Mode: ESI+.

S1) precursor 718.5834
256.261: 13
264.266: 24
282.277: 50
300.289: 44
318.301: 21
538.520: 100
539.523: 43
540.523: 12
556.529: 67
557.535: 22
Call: Precursor loses C6H10O5 to 556.529, C6H12O6 to 538.520. Formula: undetermined. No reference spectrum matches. Observed at 9.5 min.

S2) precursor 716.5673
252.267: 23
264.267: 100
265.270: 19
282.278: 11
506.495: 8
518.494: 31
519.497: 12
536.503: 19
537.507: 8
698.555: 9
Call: The ion is C40H78NO9+. This scan alone may not settle the call. Observed at 9.6 min.

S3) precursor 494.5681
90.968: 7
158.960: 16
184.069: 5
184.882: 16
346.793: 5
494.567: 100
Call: Likely inorganic or metal-containing ion. Estimated probability 0.65. Observed at 9.8 min.

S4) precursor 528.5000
158.959: 26
228.229: 20
264.267: 70 = C18H34N+
265.252: 26 = C18H33O+
282.278: 100 = C18H36NO+
300.289: 76 = C18H38NO2+
318.300: 18 = C18H40NO3+
492.480: 18 = C32H62NO2+ (loss of 2 H2O)
510.490: 89 = C32H64NO3+ (loss of H2O)
511.490: 40
Call: Tentatively the lipid Cer 32:0;O3 (C32H65NO4, [M+H]+). Estimated probability 0.67. Observed at 9.8 min.

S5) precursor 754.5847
179.175: 23
257.225: 100
274.253: 49 = C19H32N+
275.236: 29 = C19H31O+
292.264: 17 = C19H34NO+
300.290: 34 = C18H38NO2+
396.349: 29 = C24H46NO3+
556.510: 21 = C37H66NO2+ (loss of C6H14O7)
574.519: 40 = C37H68NO3+ (loss of C6H12O6)
711.380: 18
Call: The ion is C43H80NO9+. Class: Sphingolipids. Estimated probability 0.99. Observed at 9.9 min.

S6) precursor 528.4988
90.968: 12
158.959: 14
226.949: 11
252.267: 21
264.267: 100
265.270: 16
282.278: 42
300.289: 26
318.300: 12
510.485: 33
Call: The ion is C32H66NO4+. This scan alone may not settle the call. Observed at 9.9 min.

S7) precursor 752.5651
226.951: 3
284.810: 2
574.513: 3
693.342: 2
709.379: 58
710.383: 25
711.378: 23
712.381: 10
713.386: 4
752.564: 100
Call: Tentative composition C43H79NO7P+. Much of the strong signal is not assigned to this ion. Observed at 10.0 min.

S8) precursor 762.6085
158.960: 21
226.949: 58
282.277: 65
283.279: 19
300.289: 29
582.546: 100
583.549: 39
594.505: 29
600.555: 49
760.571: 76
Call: Precursor loses C6H10O5 to 600.555, C6H12O6 to 582.546. Formula: undetermined. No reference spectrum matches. Observed at 10.1 min.

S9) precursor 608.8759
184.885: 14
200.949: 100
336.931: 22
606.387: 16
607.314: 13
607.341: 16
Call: Likely inorganic or metal-containing ion. Estimated probability 0.65. Observed at 10.2 min.

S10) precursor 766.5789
158.958: 1
226.949: 4
484.322: 1 = C24H47NNaO7+
532.470: 9
533.474: 3
604.530: 1
695.508: 1 = C38H72NaO9+ (loss of C4H9N)
695.559: 1
696.580: 1 = C41H78NO7+ (loss of CH3NaO2)
766.581: 100 = C42H81NNaO9+ precursor
Call: Tentatively the lipid HexCer 36:1;O3 (C42H81NO9, [M+Na]+). Another ion of the same compound would help confirm this. Estimated probability 0.53. Observed at 10.3 min.

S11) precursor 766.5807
226.949: 1
484.328: 1 = C26H46NO7+
532.470: 11
533.474: 3
695.506: 4 = C38H72NaO9+ (loss of C4H9N)
696.512: 2
766.580: 100 = C42H81NNaO9+ precursor
Call: Tentatively the lipid HexCer 36:1;O3 (C42H81NO9, [M+Na]+). Another ion of the same compound would help confirm this. Estimated probability 0.56. Observed at 10.3 min.

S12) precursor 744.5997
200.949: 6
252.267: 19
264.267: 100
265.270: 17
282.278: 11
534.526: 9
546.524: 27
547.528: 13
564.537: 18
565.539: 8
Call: The ion is C42H82NO9+. Observed at 10.4 min.

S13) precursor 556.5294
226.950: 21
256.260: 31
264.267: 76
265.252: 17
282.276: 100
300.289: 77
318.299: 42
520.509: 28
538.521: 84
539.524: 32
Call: The ion is C34H70NO4+. This scan alone may not settle the call. Observed at 10.5 min.

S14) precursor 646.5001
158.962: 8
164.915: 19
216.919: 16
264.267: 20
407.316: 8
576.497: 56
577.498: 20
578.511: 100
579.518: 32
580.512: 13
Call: Likely inorganic or metal-containing ion. This scan alone may not settle the call. Estimated probability 0.78. Observed at 10.6 min.

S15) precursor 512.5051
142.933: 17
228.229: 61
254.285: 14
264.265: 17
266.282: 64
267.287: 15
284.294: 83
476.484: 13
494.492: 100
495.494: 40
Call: The ion is C32H66NO3+. This scan alone may not settle the call. Observed at 10.6 min.

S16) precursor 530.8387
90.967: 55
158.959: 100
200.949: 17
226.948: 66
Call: Likely inorganic or metal-containing ion. Estimated probability 0.65. Observed at 10.6 min.

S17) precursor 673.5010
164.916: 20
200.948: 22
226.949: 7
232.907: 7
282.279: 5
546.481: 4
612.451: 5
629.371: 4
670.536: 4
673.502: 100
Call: Likely inorganic or metal-containing ion. Estimated probability 0.65. Observed at 10.7 min.

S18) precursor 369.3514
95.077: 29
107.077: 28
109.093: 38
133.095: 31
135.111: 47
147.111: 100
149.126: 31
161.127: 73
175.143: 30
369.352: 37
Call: Tentative composition C27H45+. Much of the strong signal is not assigned to this ion. Observed at 10.8 min.

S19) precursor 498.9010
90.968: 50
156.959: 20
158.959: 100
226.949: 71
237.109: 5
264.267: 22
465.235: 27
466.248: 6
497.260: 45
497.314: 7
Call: Likely inorganic or metal-containing ion. Estimated probability 0.80. Observed at 11.1 min.

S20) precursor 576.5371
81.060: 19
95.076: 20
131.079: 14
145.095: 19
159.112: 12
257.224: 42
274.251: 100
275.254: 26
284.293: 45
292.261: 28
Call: Tentatively the lipid Cer 37:3;O2 (C37H69NO3, [M+H]+). Observed at 11.1 min.

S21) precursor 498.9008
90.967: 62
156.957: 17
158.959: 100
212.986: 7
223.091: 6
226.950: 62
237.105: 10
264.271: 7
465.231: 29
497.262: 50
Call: Likely inorganic or metal-containing ion. Estimated probability 0.80. Observed at 11.1 min.

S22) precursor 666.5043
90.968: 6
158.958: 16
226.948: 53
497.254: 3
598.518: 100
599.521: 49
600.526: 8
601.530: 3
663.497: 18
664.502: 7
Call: Likely inorganic or metal-containing ion. Estimated probability 0.80. Observed at 11.2 min.

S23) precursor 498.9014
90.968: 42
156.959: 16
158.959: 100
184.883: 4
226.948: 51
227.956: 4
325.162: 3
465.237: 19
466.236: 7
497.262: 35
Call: Likely inorganic or metal-containing ion. Estimated probability 0.80. Observed at 11.2 min.

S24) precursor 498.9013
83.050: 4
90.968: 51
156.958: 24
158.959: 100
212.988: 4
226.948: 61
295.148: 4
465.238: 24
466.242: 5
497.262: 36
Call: Likely inorganic or metal-containing ion. Estimated probability 0.80. Observed at 11.2 min.

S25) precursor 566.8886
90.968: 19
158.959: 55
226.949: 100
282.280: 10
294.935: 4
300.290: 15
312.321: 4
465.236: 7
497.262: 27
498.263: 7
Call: Probably not a sample metabolite as such: salt cluster ion, C8O8F12Na5+. Estimated probability 0.86. Observed at 11.3 min.

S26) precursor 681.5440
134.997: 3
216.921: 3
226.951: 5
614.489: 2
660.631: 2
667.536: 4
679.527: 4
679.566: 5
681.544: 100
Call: Likely inorganic or metal-containing ion. Estimated probability 0.65. Observed at 11.3 min.

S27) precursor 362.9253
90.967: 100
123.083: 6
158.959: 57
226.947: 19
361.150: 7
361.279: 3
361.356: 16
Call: Likely inorganic or metal-containing ion. Estimated probability 0.65. Observed at 11.3 min.

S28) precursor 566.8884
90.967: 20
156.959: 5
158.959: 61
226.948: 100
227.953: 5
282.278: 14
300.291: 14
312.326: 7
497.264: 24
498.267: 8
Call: Probably not a sample metabolite as such: salt cluster ion, C8O8F12Na5+. Estimated probability 0.86. Observed at 11.3 min.

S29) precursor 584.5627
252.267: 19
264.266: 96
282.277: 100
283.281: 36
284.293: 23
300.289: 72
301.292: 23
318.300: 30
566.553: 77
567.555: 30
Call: Tentative composition C36H74NO4+. The call may need more than this one scan. Observed at 11.3 min.

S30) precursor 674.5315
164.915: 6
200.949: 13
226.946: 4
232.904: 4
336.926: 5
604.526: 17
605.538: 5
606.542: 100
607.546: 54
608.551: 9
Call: Likely inorganic or metal-containing ion. Estimated probability 0.80. Observed at 11.3 min.

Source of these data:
Source: Kyphosus hawaiiensis
Acquired on: maXis
Preparation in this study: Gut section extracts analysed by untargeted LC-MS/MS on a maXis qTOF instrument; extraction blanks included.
Sample metadata: setting: wild-caught; treatment: wild diet; material: gut (foregut or midgut)
Title: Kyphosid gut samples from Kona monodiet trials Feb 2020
Keywords: fish, seaweed, digestion, metabolomics
Accession: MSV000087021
